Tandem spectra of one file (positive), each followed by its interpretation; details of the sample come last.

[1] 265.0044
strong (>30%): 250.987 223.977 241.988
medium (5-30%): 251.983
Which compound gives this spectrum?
Likely inorganic or metal-containing ion. (p = 0.80). RT = 1951 s Collision energy 20.

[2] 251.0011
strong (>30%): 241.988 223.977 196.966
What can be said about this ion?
Likely inorganic or metal-containing ion. (p = 0.80). RT = 1952 s Collision energy 20.

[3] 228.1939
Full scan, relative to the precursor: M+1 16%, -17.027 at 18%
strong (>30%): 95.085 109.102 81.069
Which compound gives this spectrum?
Assigned ions: 109.102 C8H13+, 95.085 C7H11+, 81.069 C6H9+. Composition C13H26NO2+; not identified further. (p = 1.00). RT = 1955 s Collision energy 20.

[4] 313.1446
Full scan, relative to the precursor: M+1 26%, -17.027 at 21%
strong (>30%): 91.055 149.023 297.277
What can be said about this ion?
[M+H]+ of C19H20O4; probably Benzyl butyl phthalate, CCCCOC(=O)c1ccccc1C(=O)OCc1ccccc1 or a near isomer. Likely class: Benzene and substituted derivatives. This scan alone may not settle the call. (p = 0.83). RT = 1975 s Collision energy 20.
Chance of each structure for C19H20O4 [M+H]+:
Benzyl butyl phthalate, CCCCOC(=O)c1ccccc1C(=O)OCc1ccccc1: 0.83
other: 0.17

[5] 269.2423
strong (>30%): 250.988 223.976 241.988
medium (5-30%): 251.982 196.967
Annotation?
Likely inorganic or metal-containing ion. (p = 0.80). RT = 1981 s Collision energy 20.

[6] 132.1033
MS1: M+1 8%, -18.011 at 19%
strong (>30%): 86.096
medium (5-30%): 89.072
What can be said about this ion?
C6H14NO2+; most likely C6H13NO2 as [M+H]+. No structure assigned. Likely class: Carboxylic acids and derivatives. This scan alone may not settle the call. (p = 0.92). RT = 1987 s Collision energy 20.
Chance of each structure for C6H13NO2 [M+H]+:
Leucine, CC(C)CC(N)C(=O)O: 0.12
Isoleucine, CCC(C)C(N)C(=O)O: 0.06
other: 0.82

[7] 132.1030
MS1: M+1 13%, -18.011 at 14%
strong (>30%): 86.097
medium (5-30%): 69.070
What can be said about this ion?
Precursor loses CH2O2 to 86.097. Peaks explained: 86.097 C5H12N+, 69.070 C5H9+. Tentatively Isoleucine, CCC(C)C(N)C(=O)O or a related isomer (C6H13NO2, [M+H]+). (p = 0.53). RT = 1991 s Collision energy 20.
Chance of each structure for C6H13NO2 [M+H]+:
Isoleucine, CCC(C)C(N)C(=O)O: 0.53
Leucine, CC(C)CC(N)C(=O)O: 0.09
Norleucine, CCCCC(N)C(=O)O: 0.03
other: 0.35

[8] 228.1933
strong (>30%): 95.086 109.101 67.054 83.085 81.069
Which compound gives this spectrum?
Composition C13H26NO2+; not identified further. This scan alone may not settle the call. (p = 0.93). RT = 1992 s Collision energy 20.

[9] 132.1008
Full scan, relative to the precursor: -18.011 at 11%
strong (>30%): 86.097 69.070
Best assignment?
Fragment formulas: 86.097 C5H12N+, 69.070 C5H9+. C6H14NO2+; most likely C6H13NO2 as [M+H]+. No structure assigned. (p = 0.99). RT = 2003 s Collision energy 20.
Chance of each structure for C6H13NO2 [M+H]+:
Isoleucine, CCC(C)C(N)C(=O)O: 0.11
Norleucine, CCCCC(N)C(=O)O: 0.07
other: 0.82

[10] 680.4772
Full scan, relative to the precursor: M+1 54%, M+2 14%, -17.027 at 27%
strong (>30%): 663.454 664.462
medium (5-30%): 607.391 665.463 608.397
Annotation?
Precursor loses NH3 to 663.454. Tentative formulas, best first: C42H67NO4P+ (100% of fragment height); C38H66NO9+ (100% of fragment height); C35H70NO9S+ (100% of fragment height). RT = 2004 s Collision energy 20.

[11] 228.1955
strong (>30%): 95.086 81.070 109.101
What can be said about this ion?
Assigned ions: 95.086 C7H11+, 81.070 C6H9+. Composition C13H26NO2+; not identified further. (p = 1.00). RT = 2006 s Collision energy 20.

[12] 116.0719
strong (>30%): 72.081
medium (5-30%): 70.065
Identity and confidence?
Precursor loses CO2 to 72.081. [M+H]+ of C5H9NO2; best candidate, uncertain: Proline, O=C(O)C1CCCN1. This scan alone may not settle the call. (p = 0.61). RT = 2010 s Collision energy 20.
Chance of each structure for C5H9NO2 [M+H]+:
Proline, O=C(O)C1CCCN1: 0.61
Allylglycine, C=CCC(N)C(=O)O: 0.04
other: 0.35

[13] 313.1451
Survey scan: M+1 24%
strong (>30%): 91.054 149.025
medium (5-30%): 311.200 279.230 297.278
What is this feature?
[M+H]+ of C19H20O4; probably Benzyl butyl phthalate, CCCCOC(=O)c1ccccc1C(=O)OCc1ccccc1 or a near isomer. Likely class: Benzene and substituted derivatives. This scan alone may not settle the call. (p = 0.83). RT = 2011 s Collision energy 20.
Chance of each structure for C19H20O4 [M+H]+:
Benzyl butyl phthalate, CCCCOC(=O)c1ccccc1C(=O)OCc1ccccc1: 0.83
other: 0.17

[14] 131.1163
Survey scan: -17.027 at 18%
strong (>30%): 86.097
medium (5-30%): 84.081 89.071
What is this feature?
Precursor loses C3H6 to 89.071. Fragment formulas: 89.071 C3H9N2O+, 86.097 C5H12N+, 84.081 C5H10N+. C6H15N2O+; most likely C6H14N2O as [M+H]+. No structure assigned. Likely class: Carboxylic acids and derivatives. (p = 0.87). RT = 2012 s Collision energy 20.
Chance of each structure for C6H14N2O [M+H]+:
2-(ethylamino)butanamide, CCNC(CC)C(N)=O: 0.05
2-[ethyl(methyl)amino]propanamide, CCN(C)C(C)C(N)=O: 0.05
isoleucinamide, CCC(C)C(N)C(N)=O: 0.05
CC(C)CC(N)C(N)=O: 0.05
other: 0.80

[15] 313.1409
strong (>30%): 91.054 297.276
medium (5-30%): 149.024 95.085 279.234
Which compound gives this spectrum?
[M+H]+ of C19H20O4; probably Benzyl butyl phthalate, CCCCOC(=O)c1ccccc1C(=O)OCc1ccccc1 or a near isomer. Likely class: Benzene and substituted derivatives. This scan alone may not settle the call. (p = 0.82). RT = 2013 s Collision energy 20.
Chance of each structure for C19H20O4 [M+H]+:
Benzyl butyl phthalate, CCCCOC(=O)c1ccccc1C(=O)OCc1ccccc1: 0.82
other: 0.18

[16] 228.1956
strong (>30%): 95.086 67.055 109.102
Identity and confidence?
Assigned ions: 109.102 C8H13+, 95.086 C7H11+, 67.055 C5H7+. Composition C13H26NO2+; not identified further. (p = 0.96). RT = 2014 s Collision energy 20.

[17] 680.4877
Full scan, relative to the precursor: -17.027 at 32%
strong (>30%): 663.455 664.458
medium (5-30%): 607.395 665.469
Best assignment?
Fragment formulas: 663.455 C42H64O4P+, 607.395 C38H56O4P+. Ion formula probably C42H67NO4P+. (p = 0.67). RT = 2018 s Collision energy 20.

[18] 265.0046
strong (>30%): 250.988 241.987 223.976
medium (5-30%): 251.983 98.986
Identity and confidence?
Likely inorganic or metal-containing ion. (p = 0.80). RT = 2030 s Collision energy 20.

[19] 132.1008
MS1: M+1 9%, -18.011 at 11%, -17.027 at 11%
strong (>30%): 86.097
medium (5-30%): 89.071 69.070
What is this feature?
Precursor loses CH2O2 to 86.097. Fragments: 86.097 C5H12N+, 69.070 C5H9+. Composition C6H14NO2+; not identified further. Likely class: Carboxylic acids and derivatives. (p = 1.00). RT = 2033 s Collision energy 20.
Chance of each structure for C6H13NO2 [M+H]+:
Isoleucine, CCC(C)C(N)C(=O)O: 0.14
Leucine, CC(C)CC(N)C(=O)O: 0.07
other: 0.79

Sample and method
Organism: Homo sapiens
MS platform: Bruker Impact II QqTOF
Preparation in this study: Serum extracted with methanol and methyl tert-butyl ether, polar phase reconstituted in acetonitrile/water; HILIC (SeQuant ZIC-pHILIC) LC-MS/MS on Bruker Impact II QqTOF, data-dependent acquisition, positive mode.
Sample: clinical group: compensated NAFLD-related cirrhosis; method: HILIC; SeQuant ZIC-pHILIC Column; Bruker Impact II QqTOF; material: serum; chromatography: HILIC; SeQuant ZIC-pHILIC Column
Data set: Cirrhosis-related metabolomics study
